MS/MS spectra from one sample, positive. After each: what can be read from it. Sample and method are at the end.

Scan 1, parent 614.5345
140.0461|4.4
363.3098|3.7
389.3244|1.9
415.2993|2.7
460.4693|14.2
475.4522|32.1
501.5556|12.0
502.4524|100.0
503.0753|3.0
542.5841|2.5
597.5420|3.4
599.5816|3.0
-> Tentative composition C36H72NO6+. A better scan would help confirm this. Some main peaks are unassigned, so the spectrum may be mixed. tR 19.6 min.

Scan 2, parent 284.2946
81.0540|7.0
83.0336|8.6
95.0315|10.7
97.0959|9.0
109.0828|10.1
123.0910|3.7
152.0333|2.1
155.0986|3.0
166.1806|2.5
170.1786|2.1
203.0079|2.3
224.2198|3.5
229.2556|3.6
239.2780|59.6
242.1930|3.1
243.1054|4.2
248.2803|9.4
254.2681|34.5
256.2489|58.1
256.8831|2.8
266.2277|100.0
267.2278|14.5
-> Tentative composition C18H38NO+. Some main peaks are unassigned, so the spectrum may be mixed. tR 20.1 min.

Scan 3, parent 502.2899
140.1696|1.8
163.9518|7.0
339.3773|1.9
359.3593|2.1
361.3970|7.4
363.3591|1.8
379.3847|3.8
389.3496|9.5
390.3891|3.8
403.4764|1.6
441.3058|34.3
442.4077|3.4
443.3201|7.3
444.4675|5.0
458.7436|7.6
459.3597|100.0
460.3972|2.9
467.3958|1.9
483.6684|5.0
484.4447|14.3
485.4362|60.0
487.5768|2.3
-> Ion formula C23H46NNaO7P+; adduct and structure open. A better scan would help confirm this. Some main peaks are unassigned, so the spectrum may be mixed. tR 19.9 min.

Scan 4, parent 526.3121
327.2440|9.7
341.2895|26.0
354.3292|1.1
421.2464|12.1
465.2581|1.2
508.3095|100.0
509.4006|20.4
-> Tentative composition C24H49NO9P+. A better scan would help confirm this. Some main peaks are unassigned, so the spectrum may be mixed. tR 19.7 min.

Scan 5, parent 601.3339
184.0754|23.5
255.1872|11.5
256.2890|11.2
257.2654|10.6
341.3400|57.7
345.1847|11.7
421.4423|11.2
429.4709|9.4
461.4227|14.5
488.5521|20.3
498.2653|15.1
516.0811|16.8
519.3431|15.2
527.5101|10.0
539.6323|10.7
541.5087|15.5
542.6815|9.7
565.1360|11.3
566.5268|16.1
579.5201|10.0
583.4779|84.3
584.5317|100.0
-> Tentative composition C27H54O12P+. A better scan would help confirm this. Some main peaks are unassigned, so the spectrum may be mixed. tR 19.8 min.

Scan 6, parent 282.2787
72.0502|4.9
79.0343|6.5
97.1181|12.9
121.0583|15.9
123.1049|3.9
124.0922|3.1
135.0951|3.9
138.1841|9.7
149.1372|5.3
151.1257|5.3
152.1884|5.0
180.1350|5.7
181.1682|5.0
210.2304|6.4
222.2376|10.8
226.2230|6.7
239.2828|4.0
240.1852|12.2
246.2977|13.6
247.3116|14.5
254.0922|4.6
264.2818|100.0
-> Tentative composition C18H36NO+. Some main peaks are unassigned, so the spectrum may be mixed. tR 19.9 min.

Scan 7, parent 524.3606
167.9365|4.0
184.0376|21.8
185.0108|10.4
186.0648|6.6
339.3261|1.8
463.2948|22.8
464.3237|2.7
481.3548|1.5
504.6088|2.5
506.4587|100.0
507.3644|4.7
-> Tentative composition C26H53NO7P+. The selected precursor is its M+2 isotope peak. tR 19.7 min.

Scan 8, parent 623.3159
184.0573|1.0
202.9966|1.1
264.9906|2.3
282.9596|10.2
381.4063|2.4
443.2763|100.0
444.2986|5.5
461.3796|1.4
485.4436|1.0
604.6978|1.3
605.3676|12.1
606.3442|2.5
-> Tentatively the lipid LPI 18:0 (C27H53O12P, [M+Na]+). A better scan would help confirm this. Estimated probability 0.69. tR 19.9 min.

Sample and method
Sample origin: Homo sapiens
MS platform: LTQ Orbitrap Velos
Treatment: MERS-CoV delta4b mutant infection
Method: lipidomics, positive mode
Time: 0 hours
Material: Calu-3 2B4 cells
Title: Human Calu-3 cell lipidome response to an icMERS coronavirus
